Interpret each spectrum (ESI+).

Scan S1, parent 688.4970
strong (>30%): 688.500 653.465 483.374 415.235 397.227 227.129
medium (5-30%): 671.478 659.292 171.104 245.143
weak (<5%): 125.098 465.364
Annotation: Best ion formula, uncertain: C37H70NO10+. RT = 2.6 min.
Peak formulas, by exact mass: 171.104: C12H13N+•; 227.129: C12H19O4+; 415.235: C21H35O8+; 653.465: C37H65O9+ (H2O + NH3 lost); 671.478: C37H67O10+ (NH3 lost); 688.500: C37H70NO10+ (precursor)

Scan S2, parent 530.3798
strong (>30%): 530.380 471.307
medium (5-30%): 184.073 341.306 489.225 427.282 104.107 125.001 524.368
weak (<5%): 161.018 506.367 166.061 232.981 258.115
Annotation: Mass differences fit C3H9N to 471.307. Fragments with one fitting formula: 104.107 C5H14NO+. RT = 2.3 min

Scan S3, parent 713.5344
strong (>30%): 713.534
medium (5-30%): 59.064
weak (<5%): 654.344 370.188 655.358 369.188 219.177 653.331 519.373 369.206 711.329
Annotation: Best ion formula, uncertain: C39H73N2O9+. Another ion of the same compound would help confirm this. RT = 3.6 min

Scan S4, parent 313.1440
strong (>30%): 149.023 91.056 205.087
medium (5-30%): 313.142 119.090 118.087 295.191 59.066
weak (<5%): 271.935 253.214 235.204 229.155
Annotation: [M+H]+ of C19H20O4; probably Benzyl butyl phthalate, CCCCOC(=O)c1ccccc1C(=O)OCc1ccccc1 or a near isomer. This scan alone may not settle the call. Confidence 0.85. RT = 2.9 min.
Peak formulas, by exact mass: 149.023: C8H5O3+; 205.087: C12H13O3+; 313.142: C19H21O4+ (precursor)
Ranked candidates for C19H20O4 [M+H]+: Benzyl butyl phthalate, CCCCOC(=O)c1ccccc1C(=O)OCc1ccccc1, p=85%; not listed, p=15%

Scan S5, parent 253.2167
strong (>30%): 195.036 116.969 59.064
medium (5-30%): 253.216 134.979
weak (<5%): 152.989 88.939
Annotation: Best ion formula, uncertain: C16H29O2+. Another ion of the same compound would help confirm this. Some main peaks are unassigned, so the spectrum may be mixed. RT = 0.9 min

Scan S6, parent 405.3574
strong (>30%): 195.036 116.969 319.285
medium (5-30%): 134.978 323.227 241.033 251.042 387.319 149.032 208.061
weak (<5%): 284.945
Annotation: Composition C23H49O5+; not identified further. Another ion of the same compound would help confirm this. Some main peaks are unassigned, so the spectrum may be mixed. RT = 2.8 min

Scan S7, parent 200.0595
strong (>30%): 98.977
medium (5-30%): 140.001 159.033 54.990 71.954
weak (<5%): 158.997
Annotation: Probably not a sample metabolite as such: calcium adduct ion, CaC7H14NO3+. Confidence 0.58. RT = 3.1 min

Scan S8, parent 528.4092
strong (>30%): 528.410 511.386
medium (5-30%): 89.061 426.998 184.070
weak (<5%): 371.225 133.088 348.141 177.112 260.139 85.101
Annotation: Ion C26H58NO9+, likely [M+NH4]+ of C26H54O9; structure open. Confidence 0.89. RT = 1.1 min.
Peak formulas, by exact mass: 89.061: C4H9O2+; 177.112: C8H17O4+; 511.386: C26H55O9+ (NH3 lost); 528.410: C26H58NO9+ (precursor)
Ranked candidates for C26H54O9 [M+NH4]+: CCCCCCCCCCOCCOCCOCCOCCOCCOCCOCCOCCO, p=49%; CC(C)CCCCCCCOCCOCCOCCOCCOCCOCCOCCOCCO, p=5%; not listed, p=46%

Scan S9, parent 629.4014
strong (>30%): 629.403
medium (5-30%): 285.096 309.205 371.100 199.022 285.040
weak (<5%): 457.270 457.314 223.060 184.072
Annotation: Best ion formula, uncertain: C35H58NaO8+. This scan alone may not settle the call. Confidence 0.60. RT = 3.2 min.
Peak formulas, by exact mass: 184.072: C9H12O4+•; 199.022: C6H8NaO6+; 223.060: C11H11O5+; 457.314: C23H46NaO7+; 629.403: C35H58NaO8+ (precursor)

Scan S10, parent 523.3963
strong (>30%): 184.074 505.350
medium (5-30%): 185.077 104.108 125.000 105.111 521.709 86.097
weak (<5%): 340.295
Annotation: Fragments with one fitting formula: 104.108 C5H14NO+, 86.097 C5H12N+. Commonly read as 104.108 (choline), though other structures fit. RT = 1.9 min

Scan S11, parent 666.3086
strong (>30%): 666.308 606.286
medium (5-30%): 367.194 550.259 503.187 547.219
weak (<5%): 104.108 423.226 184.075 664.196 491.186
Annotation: Mass differences fit C2H4O2 to 606.286. Fragments with one fitting formula: 104.108 C5H14NO+. Candidate ion formulas, none certain: C40H44NO8+, score 0.31. RT = 1.2 min

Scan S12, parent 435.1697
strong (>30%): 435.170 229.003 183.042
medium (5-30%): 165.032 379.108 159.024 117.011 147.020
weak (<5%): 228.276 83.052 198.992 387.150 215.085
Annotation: Ion C19H33O7P2+, likely [M+H]+ of C19H32O7P2; structure open. Confidence 0.80. RT = 1.8 min.
Peak formulas, by exact mass: 147.020: C5H8O3P+; 165.032: C5H10O4P+; 229.003: C5H11O6P2+; 379.108: C15H25O7P2+ (C4H8 lost); 435.170: C19H33O7P2+ (precursor)
Ranked candidates for C19H32O7P2 [M+H]+: CC(C)(C)c1ccc(OP2OCC(CO)(COP(O)O)CO2)c(C(C)(C)C)c1 (in silico), p=18%; not listed, p=82%

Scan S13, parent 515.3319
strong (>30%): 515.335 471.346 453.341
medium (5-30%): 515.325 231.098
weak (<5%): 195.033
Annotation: Best ion formula, uncertain: C29H48NaO6+. This scan alone may not settle the call. RT = 3.5 min

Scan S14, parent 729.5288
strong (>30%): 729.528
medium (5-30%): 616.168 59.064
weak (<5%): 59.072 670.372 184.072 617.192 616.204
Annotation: Composition C39H73N2O10+; not identified further. Another ion of the same compound would help confirm this. RT = 2.6 min

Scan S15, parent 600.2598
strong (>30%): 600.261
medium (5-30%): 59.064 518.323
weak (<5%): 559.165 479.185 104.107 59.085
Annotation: Fragments with one fitting formula: 104.107 C5H14NO+, 59.085 C4H11+. RT = 1.5 min

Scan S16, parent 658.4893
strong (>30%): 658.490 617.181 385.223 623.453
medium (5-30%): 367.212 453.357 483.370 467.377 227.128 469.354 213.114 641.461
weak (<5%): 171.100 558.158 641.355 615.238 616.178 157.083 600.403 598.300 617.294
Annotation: Mass differences fit NH3 to 641.461, H2O + NH3 to 623.453. RT = 3.3 min

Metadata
Source given for the study: Homo sapiens/Rattus norvegicus
This injection: method: QTOF positive mode
Study: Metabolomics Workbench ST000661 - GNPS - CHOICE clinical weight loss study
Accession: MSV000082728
